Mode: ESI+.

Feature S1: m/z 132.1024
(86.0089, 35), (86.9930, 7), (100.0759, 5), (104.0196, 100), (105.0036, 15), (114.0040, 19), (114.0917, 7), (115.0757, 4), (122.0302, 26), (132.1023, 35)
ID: The ion is C6H14NO2+. Some main peaks are unassigned, so the spectrum may be mixed. It comes off at 3.3 min.

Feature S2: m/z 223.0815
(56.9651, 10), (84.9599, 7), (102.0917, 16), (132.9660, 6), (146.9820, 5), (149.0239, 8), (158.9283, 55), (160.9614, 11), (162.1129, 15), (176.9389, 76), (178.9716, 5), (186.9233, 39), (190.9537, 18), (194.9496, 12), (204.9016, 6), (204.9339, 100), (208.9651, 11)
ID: Reads as inorganic or metal-containing ion. Estimated probability 0.80. It comes off at 3.3 min.

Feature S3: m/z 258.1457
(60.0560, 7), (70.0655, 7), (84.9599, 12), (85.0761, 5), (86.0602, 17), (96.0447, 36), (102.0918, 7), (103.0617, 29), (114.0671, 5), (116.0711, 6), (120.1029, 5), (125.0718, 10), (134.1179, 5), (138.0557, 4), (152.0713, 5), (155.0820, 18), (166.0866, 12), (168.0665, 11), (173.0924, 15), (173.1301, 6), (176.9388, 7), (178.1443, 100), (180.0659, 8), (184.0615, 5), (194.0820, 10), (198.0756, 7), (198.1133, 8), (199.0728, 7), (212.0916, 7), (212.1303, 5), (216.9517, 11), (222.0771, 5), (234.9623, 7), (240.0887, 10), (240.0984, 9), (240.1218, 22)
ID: Reads as inorganic or metal-containing ion. A better scan would help confirm this. Estimated probability 0.78. It comes off at 3.3 min.

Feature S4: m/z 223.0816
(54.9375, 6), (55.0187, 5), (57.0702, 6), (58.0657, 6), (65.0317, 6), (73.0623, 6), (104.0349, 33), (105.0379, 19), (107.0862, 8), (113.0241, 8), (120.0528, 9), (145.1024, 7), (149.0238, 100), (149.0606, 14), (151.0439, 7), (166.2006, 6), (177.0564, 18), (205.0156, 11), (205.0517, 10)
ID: Small ions: 104.0349 C3H6NO3+, 58.0657 C3H8N+, 57.0702 C4H9+. It comes off at 2.3 min.

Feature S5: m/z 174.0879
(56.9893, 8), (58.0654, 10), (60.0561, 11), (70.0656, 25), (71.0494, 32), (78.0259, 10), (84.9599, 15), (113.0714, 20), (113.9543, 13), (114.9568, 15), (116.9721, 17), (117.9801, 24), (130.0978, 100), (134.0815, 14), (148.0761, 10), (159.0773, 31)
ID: Mass differences fit CO2 to 130.0978. Tentative composition C6H12N3O3+. Estimated probability 0.71. It comes off at 1.8 min.
Chance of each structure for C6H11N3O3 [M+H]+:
  0.33 2-oxoarginine, N=C(N)NCCCC(=O)C(=O)O
  0.67 other

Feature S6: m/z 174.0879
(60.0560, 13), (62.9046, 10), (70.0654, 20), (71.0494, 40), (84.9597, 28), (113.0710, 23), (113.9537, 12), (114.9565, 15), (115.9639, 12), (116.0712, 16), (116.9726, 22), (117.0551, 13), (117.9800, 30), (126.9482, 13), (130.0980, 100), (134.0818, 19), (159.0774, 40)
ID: Mass differences fit CO2 to 130.0980. Tentative composition C6H12N3O3+. Estimated probability 0.71. It comes off at 0.6 min.
Chance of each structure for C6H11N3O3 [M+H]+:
  0.33 2-oxoarginine, N=C(N)NCCCC(=O)C(=O)O
  0.67 other

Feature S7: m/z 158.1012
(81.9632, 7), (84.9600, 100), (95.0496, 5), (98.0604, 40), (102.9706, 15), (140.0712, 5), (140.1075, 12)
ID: No annotation. It comes off at 3.3 min.

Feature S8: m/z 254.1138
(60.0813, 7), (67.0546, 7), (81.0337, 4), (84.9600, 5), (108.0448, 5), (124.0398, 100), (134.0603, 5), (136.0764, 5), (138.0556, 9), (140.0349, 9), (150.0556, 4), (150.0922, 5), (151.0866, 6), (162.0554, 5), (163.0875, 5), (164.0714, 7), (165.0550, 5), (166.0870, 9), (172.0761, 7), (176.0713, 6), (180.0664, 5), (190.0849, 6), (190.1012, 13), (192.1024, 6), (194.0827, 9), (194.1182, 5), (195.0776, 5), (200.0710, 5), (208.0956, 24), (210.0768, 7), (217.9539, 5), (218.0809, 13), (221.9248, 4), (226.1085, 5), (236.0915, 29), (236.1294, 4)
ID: Small ions: 166.0870 C9H12NO2+, 138.0556 C7H8NO2+, 124.0398 C6H6NO2+. It comes off at 3.3 min.

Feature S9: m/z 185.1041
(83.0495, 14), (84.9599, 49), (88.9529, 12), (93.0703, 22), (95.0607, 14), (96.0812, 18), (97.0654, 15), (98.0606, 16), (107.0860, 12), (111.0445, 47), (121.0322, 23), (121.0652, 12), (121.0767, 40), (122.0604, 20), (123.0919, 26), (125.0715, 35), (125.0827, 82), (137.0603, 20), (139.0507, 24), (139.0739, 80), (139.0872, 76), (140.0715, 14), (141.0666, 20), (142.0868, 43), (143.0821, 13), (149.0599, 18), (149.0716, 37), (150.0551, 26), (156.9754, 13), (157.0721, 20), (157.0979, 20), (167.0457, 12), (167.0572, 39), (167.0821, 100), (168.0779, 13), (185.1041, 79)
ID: Mass differences fit NH3 to 168.0779, C2H4 to 157.0721, C2H4O2 to 125.0827. Tentative composition C7H13N4O2+. It comes off at 3.3 min.

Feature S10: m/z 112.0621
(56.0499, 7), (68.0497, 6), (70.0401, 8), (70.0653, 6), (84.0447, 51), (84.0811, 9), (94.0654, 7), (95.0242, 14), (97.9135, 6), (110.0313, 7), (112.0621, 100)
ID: The ion is C3H6N5+. It comes off at 2.2 min.

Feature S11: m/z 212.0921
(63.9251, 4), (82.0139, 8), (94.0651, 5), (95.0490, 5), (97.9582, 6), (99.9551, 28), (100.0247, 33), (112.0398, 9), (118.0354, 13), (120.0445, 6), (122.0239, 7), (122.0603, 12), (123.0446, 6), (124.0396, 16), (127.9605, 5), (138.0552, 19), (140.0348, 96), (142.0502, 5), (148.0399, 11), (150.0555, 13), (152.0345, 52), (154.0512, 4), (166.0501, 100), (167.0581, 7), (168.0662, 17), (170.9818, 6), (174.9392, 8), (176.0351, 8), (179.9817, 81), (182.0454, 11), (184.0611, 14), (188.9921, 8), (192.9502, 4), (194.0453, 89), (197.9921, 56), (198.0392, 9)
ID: Mass differences fit C2H4 to 184.0611, C2H6O to 166.0501. The ion is C10H14NO4+. A better scan would help confirm this. Estimated probability 0.97. It comes off at 2.3 min.

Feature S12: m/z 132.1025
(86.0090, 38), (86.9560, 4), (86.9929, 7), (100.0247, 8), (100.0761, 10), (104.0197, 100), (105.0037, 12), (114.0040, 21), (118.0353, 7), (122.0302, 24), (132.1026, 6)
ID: The ion is C6H14NO2+. Some main peaks are unassigned, so the spectrum may be mixed. It comes off at 2.8 min.

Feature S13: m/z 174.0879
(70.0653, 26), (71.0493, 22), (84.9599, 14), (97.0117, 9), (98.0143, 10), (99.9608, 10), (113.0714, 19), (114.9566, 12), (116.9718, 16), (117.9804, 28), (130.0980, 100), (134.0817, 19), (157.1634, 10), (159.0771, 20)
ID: Mass differences fit CO2 to 130.0980. Tentative composition C6H12N3O3+. Estimated probability 0.71. It comes off at 1.4 min.
Chance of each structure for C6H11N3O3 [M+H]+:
  0.33 2-oxoarginine, N=C(N)NCCCC(=O)C(=O)O
  0.67 other

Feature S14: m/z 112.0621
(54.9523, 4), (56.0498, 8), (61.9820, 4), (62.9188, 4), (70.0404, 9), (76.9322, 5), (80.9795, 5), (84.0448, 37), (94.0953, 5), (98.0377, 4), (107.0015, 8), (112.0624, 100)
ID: The ion is C3H6N5+. It comes off at 3.2 min.

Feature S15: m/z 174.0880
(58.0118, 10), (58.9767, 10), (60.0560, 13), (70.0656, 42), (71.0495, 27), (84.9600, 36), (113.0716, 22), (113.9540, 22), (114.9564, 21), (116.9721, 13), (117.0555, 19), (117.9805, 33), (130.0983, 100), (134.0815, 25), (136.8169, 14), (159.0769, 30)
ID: Mass differences fit CO2 to 130.0983. Tentative composition C6H12N3O3+. Estimated probability 0.71. It comes off at 0.9 min.
Chance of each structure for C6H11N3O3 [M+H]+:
  0.33 2-oxoarginine, N=C(N)NCCCC(=O)C(=O)O
  0.67 other

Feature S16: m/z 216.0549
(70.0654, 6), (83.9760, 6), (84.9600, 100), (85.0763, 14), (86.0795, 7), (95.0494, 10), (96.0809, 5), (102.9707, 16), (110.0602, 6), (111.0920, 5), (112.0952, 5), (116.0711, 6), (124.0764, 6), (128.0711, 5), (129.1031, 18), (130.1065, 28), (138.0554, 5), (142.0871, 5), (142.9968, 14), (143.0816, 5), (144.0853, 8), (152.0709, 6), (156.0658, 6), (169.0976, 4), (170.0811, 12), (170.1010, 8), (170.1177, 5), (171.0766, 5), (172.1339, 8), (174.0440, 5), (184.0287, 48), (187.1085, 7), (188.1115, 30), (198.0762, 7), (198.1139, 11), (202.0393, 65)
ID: Mass differences fit CH4O to 184.0287. Small ions: 110.0602 C6H8NO+, 95.0494 C6H7O+, 85.0763 C4H9N2+. It comes off at 3.3 min.

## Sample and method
Acquired on: Q Exactive
Preparation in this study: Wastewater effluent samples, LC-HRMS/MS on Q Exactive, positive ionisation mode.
Method: positive mode LC-MS/MS Q Exactive
Material: wastewater effluent
Data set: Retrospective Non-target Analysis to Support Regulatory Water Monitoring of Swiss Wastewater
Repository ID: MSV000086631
